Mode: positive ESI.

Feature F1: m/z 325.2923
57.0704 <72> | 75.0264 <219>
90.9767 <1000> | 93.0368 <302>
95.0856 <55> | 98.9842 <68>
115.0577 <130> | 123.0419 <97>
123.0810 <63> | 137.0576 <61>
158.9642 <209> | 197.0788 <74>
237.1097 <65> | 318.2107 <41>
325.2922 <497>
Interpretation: Fragments with one fitting formula: 123.0810 C8H11O+, 95.0856 C7H11+, 57.0704 C4H9+. No formula scored well. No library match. Eluted at 7.4 min.

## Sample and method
Organism or sample type: Homo sapiens
MS platform: Q Exactive
Study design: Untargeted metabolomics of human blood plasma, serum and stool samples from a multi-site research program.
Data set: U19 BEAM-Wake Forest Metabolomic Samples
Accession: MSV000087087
